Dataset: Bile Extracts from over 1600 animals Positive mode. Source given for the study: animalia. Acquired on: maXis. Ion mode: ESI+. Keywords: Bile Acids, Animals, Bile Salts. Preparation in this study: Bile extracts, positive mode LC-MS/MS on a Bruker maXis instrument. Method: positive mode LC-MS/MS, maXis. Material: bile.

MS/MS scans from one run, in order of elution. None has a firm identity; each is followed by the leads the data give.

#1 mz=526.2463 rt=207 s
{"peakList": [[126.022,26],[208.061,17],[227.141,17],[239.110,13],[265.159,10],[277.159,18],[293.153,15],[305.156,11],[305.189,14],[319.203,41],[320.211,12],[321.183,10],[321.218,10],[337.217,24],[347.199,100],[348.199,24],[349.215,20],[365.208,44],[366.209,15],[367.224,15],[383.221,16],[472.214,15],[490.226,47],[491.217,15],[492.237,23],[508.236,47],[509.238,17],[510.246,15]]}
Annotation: Best ion formula, uncertain: C26H40NO8S+. Likely class: Steroids and steroid derivatives.
Annotated peaks: 126.022 C2H8NO3S+ | 227.141 C16H19O+ | 293.153 C17H25O2S+ | 305.189 C19H29OS+ | 319.203 C23H27O+ | 321.218 C23H29O+ | 365.208 C24H29O3+ | 367.224 C24H31O3+ | 472.214 C26H34NO5S+ | 490.226 C26H36NO6S+ | 508.236 C26H38NO7S+

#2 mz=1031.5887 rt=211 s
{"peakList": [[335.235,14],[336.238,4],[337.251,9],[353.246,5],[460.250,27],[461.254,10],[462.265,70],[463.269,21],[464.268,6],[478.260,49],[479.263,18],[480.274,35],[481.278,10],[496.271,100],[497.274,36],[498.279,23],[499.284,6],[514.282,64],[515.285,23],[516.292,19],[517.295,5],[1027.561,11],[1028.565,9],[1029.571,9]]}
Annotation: Best ion formula, uncertain: C52H91N2O14S2+.

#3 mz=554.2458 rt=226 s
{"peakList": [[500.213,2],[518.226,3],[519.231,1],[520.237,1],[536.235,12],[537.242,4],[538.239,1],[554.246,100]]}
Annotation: Precursor loses H2O to 536.235, 2 H2O to 518.226, 3 H2O to 500.213. Candidate ion formulas, none certain: C23H40NO14+ (score 0.47, explains 92%); C29H36N3O8+ (score 0.11, explains 92%).
